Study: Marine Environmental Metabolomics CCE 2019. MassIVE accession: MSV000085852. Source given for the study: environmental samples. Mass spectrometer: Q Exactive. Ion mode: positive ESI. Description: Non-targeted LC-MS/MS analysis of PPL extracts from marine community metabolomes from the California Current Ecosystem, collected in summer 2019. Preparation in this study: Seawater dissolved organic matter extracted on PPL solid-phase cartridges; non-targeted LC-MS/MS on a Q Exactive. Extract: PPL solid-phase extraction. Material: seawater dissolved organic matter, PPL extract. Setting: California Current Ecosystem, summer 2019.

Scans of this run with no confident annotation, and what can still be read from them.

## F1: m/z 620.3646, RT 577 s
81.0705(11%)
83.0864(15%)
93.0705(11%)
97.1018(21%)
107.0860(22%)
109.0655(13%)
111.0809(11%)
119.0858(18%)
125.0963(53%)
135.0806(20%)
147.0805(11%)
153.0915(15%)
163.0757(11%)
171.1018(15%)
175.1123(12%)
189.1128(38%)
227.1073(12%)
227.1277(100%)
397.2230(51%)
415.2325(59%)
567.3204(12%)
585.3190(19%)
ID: Ion formula probably C30H54NO12+.
Peak formulas, by exact mass: 567.3204 = C30H47O10+; 397.2230 = C21H33O7+; 227.1073 = C15H15O2+; 189.1128 = C9H17O4+; 175.1123 = C12H15O+; 171.1018 = C9H15O3+; 163.0757 = C10H11O2+; 153.0915 = C9H13O2+; 147.0805 = C10H11O+; 135.0806 = C9H11O+; 125.0963 = C8H13O+; 119.0858 = C9H11+; 111.0809 = C7H11O+; 109.0655 = C7H9O+; 107.0860 = C8H11+; 97.1018 = C7H13+; 93.0705 = C7H9+; 83.0864 = C6H11+; 81.0705 = C6H9+

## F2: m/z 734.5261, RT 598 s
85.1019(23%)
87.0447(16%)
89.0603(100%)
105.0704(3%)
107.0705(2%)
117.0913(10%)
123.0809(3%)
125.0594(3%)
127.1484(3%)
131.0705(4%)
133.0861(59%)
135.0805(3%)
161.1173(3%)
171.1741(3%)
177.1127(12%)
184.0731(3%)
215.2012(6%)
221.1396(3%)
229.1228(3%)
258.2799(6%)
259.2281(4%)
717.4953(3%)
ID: [M+NH4]+ of C35H72O14; a weak lead is CCCCCCCCCOCCOCCOCCOCCOCCOCCOCCOCCOCCOCCOCCOCCOCCO or something close to it. Likely class: Organooxygen compounds.
Ranked candidates for C35H72O14 [M+NH4]+: CCCCCCCCCOCCOCCOCCOCCOCCOCCOCCOCCOCCOCCOCCOCCOCCO: 0.40; none of these: 0.60
Peak formulas, by exact mass: 258.2799 = C16H36NO+; 215.2012 = C13H27O2+; 177.1127 = C8H17O4+; 133.0861 = C6H13O3+; 117.0913 = C6H13O2+; 89.0603 = C4H9O2+; 87.0447 = C4H7O2+; 85.1019 = C6H13+

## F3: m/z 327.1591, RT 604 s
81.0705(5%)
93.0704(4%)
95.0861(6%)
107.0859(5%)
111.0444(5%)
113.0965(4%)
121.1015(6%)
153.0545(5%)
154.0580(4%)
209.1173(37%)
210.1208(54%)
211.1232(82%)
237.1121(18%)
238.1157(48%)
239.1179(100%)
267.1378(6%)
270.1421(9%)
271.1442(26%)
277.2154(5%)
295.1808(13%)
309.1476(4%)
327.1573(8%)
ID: Low-mass fragments fit 121.1015 C9H13+, 111.0444 C6H7O2+, 95.0861 C7H11+. No confident formula. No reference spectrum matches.

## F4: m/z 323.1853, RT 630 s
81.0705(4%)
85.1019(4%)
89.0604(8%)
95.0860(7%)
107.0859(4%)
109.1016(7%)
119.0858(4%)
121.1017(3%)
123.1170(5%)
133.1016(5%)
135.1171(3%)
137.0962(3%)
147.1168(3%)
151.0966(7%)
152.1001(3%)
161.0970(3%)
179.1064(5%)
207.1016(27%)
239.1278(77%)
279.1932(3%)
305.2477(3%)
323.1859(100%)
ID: Likely formula C18H26O5 ([M+H]+, ion C18H27O5+).

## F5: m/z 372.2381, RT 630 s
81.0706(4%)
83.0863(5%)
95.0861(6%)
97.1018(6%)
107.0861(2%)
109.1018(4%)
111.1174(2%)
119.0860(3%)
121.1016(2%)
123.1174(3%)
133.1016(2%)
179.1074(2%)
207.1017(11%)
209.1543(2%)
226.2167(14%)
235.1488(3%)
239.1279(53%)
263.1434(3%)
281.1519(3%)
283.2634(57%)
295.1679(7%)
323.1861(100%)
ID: Low-mass fragments fit 97.1018 C7H13+, 95.0861 C7H11+, 83.0863 C6H11+. No confident formula. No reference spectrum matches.

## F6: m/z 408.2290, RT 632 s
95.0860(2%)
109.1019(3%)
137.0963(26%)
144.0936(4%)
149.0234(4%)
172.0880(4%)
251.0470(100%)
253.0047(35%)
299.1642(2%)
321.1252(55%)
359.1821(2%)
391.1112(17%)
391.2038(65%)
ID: Likely formula C22H31O4P ([M+NH4]+, ion C22H35NO4P+). Likely class: Organic phosphoric acids and derivatives.
Peak formulas, by exact mass: 391.2038 = C22H32O4P+; 321.1252 = C17H22O4P+; 251.0470 = C12H12O4P+; 137.0963 = C9H13O+

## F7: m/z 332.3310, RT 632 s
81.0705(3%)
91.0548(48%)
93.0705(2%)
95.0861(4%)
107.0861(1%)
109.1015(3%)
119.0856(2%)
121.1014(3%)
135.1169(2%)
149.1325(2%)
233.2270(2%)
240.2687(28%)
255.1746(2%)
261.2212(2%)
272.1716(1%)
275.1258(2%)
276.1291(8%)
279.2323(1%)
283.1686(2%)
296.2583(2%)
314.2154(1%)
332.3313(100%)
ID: Likely Benzyl-dimethyl-tetradecylammonium, CCCCCCCCCCCCCC[N+](C)(C)Cc1ccccc1 or a close isomer (C23H42N, [M]+). Likely class: Benzene and substituted derivatives.
Ranked candidates for C23H42N [M]+: Benzyl-dimethyl-tetradecylammonium, CCCCCCCCCCCCCC[N+](C)(C)Cc1ccccc1: 0.89; none of these: 0.11
Peak formulas, by exact mass: 332.3313 = precursor; 240.2687 = C16H34N+; 233.2270 = C17H29+; 121.1014 = C9H13+; 119.0856 = C9H11+; 109.1015 = C8H13+; 95.0861 = C7H11+; 91.0548 = C7H7+; 81.0705 = C6H9+

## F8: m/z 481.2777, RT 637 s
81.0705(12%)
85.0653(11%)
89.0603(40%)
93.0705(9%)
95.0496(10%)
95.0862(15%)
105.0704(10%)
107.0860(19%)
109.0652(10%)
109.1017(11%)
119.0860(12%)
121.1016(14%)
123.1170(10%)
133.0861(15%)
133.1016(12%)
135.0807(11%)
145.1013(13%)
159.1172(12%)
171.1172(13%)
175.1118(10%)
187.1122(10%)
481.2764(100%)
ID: Low-mass fragments fit 171.1172 C13H15+, 159.1172 C12H15+, 145.1013 C11H13+, 135.0807 C9H11O+, 133.1016 C10H13+, 123.1170 C9H15+, 121.1016 C9H13+, 119.0860 C9H11+, 109.1017 C8H13+, 109.0652 C7H9O+, 107.0860 C8H11+, 105.0704 C8H9+, 95.0862 C7H11+, 95.0496 C6H7O+, 93.0705 C7H9+, 89.0603 C4H9O2+, 85.0653 C5H9O+, 81.0705 C6H9+. Possible markers: 89.0603 (polyethylene glycol unit). Tentative formulas, best first: C26H41O8+ 0.26. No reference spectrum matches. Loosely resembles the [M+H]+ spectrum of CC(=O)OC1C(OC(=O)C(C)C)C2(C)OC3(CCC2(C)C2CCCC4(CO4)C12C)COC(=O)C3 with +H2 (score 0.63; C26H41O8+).

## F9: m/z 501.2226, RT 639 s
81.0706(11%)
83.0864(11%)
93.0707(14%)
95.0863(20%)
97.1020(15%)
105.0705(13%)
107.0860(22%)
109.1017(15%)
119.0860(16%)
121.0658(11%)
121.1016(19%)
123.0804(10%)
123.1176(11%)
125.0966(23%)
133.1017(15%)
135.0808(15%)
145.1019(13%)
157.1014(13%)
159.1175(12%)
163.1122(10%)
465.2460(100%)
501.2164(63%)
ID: Low-mass fragments fit 163.1122 C11H15O+, 159.1175 C12H15+, 157.1014 C12H13+, 145.1019 C11H13+, 135.0808 C9H11O+, 133.1017 C10H13+, 125.0966 C8H13O+, 123.1176 C9H15+, 121.1016 C9H13+, 121.0658 C8H9O+, 119.0860 C9H11+, 109.1017 C8H13+, 107.0860 C8H11+, 105.0705 C8H9+, 97.1020 C7H13+, 95.0863 C7H11+, 93.0707 C7H9+, 83.0864 C6H11+, 81.0706 C6H9+. No confident formula. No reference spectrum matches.

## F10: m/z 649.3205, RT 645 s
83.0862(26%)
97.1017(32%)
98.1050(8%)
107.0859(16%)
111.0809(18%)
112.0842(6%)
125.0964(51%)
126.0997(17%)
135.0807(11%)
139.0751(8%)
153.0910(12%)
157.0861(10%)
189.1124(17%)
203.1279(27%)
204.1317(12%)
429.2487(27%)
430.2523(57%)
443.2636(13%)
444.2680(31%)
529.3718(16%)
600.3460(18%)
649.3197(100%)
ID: Low-mass fragments fit 135.0807 C9H11O+, 125.0964 C8H13O+, 111.0809 C7H11O+, 107.0859 C8H11+, 97.1017 C7H13+, 83.0862 C6H11+. No confident formula. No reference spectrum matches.

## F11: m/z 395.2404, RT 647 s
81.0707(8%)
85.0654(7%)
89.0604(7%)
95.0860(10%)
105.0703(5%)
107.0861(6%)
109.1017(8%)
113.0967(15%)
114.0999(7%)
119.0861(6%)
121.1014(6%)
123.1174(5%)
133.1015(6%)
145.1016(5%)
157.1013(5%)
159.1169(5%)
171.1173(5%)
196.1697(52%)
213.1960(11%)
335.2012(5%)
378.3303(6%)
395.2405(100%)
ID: Ion formula probably C20H36NaO6+. Another ion of the same compound would help confirm this.
Peak formulas, by exact mass: 395.2405 = precursor; 171.1173 = C13H15+; 159.1169 = C12H15+; 157.1013 = C12H13+; 145.1016 = C11H13+; 133.1015 = C10H13+; 123.1174 = C9H15+; 121.1014 = C9H13+; 119.0861 = C9H11+; 113.0967 = C7H13O+; 109.1017 = C8H13+; 107.0861 = C8H11+; 105.0703 = C8H9+; 95.0860 = C7H11+; 89.0604 = C4H9O2+; 85.0654 = C5H9O+; 81.0707 = C6H9+

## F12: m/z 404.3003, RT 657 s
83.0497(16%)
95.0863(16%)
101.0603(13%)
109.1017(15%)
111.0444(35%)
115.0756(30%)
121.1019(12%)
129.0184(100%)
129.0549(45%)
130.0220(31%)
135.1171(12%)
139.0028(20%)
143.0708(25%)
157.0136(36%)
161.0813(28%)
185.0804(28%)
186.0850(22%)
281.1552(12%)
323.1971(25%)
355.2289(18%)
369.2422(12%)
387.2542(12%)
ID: Ion formula probably C21H42NO6+.
Peak formulas, by exact mass: 161.0813 = C7H13O4+; 157.0136 = C6H5O5+; 143.0708 = C7H11O3+; 135.1171 = C10H15+; 129.0549 = C6H9O3+; 129.0184 = C5H5O4+; 121.1019 = C9H13+; 115.0756 = C6H11O2+; 111.0444 = C6H7O2+; 109.1017 = C8H13+; 101.0603 = C5H9O2+; 95.0863 = C7H11+; 83.0497 = C5H7O+

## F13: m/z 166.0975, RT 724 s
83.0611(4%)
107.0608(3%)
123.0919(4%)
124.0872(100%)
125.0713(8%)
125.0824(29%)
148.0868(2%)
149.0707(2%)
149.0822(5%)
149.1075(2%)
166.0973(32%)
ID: Likely formula C8H11N3O ([M+H]+, ion C8H12N3O+).
Ranked candidates for C8H11N3O [M+H]+: N-(2,5-dimethylpyrimidin-4-yl)acetamide, CC(=O)Nc1nc(C)ncc1C (in silico): 0.09; CC(=O)Nc1cnc(C)nc1C (in silico): 0.04; CC(=O)Nc1nc(C)cnc1C (in silico): 0.04; none of these: 0.83
Peak formulas, by exact mass: 166.0973 = precursor; 125.0713 = C6H9N2O+; 124.0872 = C6H10N3+

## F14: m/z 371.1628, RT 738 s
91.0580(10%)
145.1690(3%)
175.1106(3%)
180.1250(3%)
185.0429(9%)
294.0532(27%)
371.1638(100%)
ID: Likely siloxane background ion. This scan alone may not settle the call.

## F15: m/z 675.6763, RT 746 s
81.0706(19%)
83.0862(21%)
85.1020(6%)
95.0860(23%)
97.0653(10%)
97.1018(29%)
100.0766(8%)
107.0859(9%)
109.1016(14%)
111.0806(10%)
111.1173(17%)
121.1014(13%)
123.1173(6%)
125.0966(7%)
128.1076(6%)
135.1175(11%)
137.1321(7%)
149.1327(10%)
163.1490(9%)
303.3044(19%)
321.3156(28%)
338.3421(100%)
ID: Ion formula probably C44H87N2O2+.
Peak formulas, by exact mass: 338.3421 = C22H44NO+; 321.3156 = C22H41O+; 163.1490 = C12H19+; 149.1327 = C11H17+; 137.1321 = C10H17+; 135.1175 = C10H15+; 128.1076 = C7H14NO+; 125.0966 = C8H13O+; 123.1173 = C9H15+; 121.1014 = C9H13+; 111.1173 = C8H15+; 111.0806 = C7H11O+; 109.1016 = C8H13+; 107.0859 = C8H11+; 100.0766 = C5H10NO+; 97.1018 = C7H13+; 97.0653 = C6H9O+; 95.0860 = C7H11+; 85.1020 = C6H13+; 83.0862 = C6H11+; 81.0706 = C6H9+
